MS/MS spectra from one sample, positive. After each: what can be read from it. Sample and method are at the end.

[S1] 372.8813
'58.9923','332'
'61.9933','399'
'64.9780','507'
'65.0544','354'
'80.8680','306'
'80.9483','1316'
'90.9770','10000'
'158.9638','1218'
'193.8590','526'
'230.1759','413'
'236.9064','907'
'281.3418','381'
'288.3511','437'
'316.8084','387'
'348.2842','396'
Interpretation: Likely inorganic or metal-containing ion. Observed at 265 s.

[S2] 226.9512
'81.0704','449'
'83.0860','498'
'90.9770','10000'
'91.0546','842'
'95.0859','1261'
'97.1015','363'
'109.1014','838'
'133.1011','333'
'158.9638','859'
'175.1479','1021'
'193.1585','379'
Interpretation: Probably not a sample metabolite as such: salt cluster ion, C3H3O6Na4+. Observed at 266 s.

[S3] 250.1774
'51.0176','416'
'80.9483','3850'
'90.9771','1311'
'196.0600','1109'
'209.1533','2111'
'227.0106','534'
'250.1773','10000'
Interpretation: The ion is C13H25NNaO2+. Another ion of the same compound would help confirm this. Observed at 266 s.

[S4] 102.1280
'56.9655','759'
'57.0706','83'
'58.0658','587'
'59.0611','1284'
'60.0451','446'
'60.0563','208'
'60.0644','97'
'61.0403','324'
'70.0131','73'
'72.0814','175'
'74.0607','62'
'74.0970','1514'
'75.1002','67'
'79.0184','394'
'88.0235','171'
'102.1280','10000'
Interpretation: Tentatively Triethylamine, CCN(CC)CC (C6H15N, [M+H]+). Observed at 267 s.

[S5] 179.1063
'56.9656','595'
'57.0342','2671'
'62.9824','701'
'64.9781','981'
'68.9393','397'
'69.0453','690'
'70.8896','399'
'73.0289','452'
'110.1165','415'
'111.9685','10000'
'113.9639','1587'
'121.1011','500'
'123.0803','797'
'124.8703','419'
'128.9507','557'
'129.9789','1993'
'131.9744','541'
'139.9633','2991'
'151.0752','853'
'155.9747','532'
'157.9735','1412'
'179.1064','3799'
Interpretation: The ion is C11H15O2+. This scan alone may not settle the call. Some main peaks are unassigned, so the spectrum may be mixed. Observed at 268 s.

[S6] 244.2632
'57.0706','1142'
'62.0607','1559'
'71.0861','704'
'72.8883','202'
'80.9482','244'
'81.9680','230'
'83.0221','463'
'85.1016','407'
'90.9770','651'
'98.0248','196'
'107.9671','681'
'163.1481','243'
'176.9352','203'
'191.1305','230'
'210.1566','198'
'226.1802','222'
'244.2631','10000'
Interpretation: C15H34NO+; most likely C15H33NO as [M+H]+. No structure assigned. This scan alone may not settle the call. Observed at 269 s.
Assigned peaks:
57.0706 = C4H9+
62.0607 = C2H8NO+
71.0861 = C5H11+
85.1016 = C6H13+
244.2631 = precursor
Candidates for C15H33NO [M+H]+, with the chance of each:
laurixamine, CCCCCCCCCCCCOCCCN, p=33%
N-(2-methoxyethyl)dodecan-1-amine, CCCCCCCCCCCCNCCOC, p=3%
none of these, p=64%

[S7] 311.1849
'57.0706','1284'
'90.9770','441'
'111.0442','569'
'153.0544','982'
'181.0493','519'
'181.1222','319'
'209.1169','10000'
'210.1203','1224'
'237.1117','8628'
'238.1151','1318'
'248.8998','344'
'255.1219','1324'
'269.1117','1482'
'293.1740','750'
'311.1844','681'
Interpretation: C17H27O5+; most likely C17H26O5 as [M+H]+. No structure assigned. Observed at 270 s.
Assigned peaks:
57.0706 = C4H9+
111.0442 = C6H7O2+
153.0544 = C8H9O3+
181.0493 = C9H9O4+
209.1169 = C12H17O3+
237.1117 = C13H17O4+
255.1219 = C13H19O5+
293.1740 = C17H25O4+
311.1844 = precursor

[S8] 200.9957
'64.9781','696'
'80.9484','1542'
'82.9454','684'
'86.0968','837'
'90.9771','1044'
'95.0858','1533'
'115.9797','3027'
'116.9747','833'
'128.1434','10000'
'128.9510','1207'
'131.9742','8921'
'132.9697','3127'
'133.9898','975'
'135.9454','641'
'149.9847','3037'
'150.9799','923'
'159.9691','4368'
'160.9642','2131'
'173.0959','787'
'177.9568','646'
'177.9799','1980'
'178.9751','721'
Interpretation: Likely inorganic or metal-containing ion. Observed at 270 s.

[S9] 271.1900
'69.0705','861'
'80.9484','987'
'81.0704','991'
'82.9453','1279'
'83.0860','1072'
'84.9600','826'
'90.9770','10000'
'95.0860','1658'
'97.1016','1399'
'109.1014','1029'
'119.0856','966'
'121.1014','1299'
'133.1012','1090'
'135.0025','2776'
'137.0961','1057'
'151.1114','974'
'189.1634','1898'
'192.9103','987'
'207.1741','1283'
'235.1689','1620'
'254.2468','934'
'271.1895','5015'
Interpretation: C15H27O4+; most likely C15H26O4 as [M+H]+. No structure assigned. Observed at 273 s.

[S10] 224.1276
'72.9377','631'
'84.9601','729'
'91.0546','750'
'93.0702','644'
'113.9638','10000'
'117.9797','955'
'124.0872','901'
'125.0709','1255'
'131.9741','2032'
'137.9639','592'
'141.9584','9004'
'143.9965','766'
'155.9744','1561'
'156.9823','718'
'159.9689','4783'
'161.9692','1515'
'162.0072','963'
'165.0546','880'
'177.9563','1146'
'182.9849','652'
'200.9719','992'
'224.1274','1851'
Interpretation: Best ion formula, uncertain: C12H18NO3+. The call may need more than this one scan. Some main peaks are unassigned, so the spectrum may be mixed. Observed at 273 s.

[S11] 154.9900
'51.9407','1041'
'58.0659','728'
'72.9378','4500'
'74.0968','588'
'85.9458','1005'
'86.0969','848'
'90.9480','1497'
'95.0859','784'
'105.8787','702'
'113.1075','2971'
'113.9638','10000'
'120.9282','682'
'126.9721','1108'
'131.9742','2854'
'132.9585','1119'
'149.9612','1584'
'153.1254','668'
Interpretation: Likely inorganic or metal-containing ion. Observed at 274 s.

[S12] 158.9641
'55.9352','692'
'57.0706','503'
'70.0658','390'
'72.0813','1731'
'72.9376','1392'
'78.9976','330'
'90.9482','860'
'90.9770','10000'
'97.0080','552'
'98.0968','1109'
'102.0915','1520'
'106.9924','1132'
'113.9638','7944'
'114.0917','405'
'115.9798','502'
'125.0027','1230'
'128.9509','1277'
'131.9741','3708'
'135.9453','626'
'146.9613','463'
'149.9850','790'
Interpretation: Likely inorganic or metal-containing ion. Observed at 276 s.

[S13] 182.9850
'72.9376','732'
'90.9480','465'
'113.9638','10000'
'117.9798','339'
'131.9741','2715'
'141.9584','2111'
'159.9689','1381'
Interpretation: Likely inorganic or metal-containing ion. Observed at 278 s.

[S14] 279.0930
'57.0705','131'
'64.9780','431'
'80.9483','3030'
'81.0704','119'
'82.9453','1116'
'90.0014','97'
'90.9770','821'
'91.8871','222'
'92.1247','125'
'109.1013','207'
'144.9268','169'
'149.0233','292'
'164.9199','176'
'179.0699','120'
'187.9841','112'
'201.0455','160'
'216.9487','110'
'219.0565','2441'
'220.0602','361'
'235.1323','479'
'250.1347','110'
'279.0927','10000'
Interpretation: The ion is C18H16OP+. This scan alone may not settle the call. Observed at 278 s.

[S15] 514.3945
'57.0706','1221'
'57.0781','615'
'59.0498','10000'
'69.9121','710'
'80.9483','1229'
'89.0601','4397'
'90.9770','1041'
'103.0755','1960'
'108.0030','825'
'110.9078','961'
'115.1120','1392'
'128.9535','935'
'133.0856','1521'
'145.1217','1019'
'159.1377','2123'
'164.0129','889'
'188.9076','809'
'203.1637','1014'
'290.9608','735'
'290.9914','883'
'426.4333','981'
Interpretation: Best ion formula, uncertain: C25H56NO9+. Observed at 278 s.
Assigned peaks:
57.0706 = C4H9+
59.0498 = C3H7O+
89.0601 = C4H9O2+
103.0755 = C5H11O2+
115.1120 = C7H15O+
133.0856 = C6H13O3+
145.1217 = C8H17O2+
159.1377 = C9H19O2+
203.1637 = C11H23O3+

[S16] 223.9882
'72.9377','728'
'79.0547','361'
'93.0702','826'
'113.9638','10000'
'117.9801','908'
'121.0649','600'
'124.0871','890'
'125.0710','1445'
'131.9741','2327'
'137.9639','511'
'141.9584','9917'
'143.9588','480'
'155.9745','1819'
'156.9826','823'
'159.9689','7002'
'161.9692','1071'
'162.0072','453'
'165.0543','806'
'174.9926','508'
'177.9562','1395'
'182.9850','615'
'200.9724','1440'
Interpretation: Likely inorganic or metal-containing ion. Observed at 279 s.

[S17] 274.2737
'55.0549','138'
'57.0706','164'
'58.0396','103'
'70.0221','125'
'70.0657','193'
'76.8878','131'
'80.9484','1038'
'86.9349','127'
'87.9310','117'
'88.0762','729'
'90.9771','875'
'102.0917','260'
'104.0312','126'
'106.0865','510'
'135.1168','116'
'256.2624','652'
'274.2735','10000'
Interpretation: The ion is C16H36NO2+. Observed at 280 s.

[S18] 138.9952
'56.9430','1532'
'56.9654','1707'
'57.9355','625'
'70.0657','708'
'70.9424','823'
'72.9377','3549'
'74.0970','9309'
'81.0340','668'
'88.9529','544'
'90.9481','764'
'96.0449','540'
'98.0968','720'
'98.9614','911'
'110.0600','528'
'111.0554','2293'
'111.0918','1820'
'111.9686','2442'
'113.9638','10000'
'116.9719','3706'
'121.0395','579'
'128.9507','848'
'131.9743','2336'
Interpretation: Likely inorganic or metal-containing ion. Observed at 281 s.

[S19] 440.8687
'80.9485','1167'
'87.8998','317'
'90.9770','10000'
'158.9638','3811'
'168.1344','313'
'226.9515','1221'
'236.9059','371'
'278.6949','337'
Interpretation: Likely inorganic or metal-containing ion. Observed at 283 s.

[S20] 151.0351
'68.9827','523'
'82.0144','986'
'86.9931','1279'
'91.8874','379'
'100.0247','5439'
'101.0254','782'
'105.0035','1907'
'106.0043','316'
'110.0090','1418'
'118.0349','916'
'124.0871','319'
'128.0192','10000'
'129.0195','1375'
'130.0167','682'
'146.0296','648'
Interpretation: Probably not a sample metabolite as such: magnesium adduct ion, MgC5H7N2O2+. Observed at 285 s.

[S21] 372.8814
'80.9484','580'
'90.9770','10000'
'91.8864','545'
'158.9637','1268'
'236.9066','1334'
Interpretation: Likely inorganic or metal-containing ion. Observed at 286 s.

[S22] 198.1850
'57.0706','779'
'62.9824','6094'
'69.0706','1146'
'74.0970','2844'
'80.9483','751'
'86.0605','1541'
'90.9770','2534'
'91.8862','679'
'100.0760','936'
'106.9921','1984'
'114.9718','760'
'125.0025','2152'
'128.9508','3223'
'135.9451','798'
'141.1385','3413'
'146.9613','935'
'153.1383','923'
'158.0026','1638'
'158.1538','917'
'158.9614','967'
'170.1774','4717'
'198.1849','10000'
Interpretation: Best ion formula, uncertain: C12H24NO+. The call may need more than this one scan. Some main peaks are unassigned, so the spectrum may be mixed. Observed at 286 s.

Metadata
Source: Homo sapiens
MS platform: Q Exactive
Material: blood plasma
Study: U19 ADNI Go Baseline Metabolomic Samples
Tags: plasma
MassIVE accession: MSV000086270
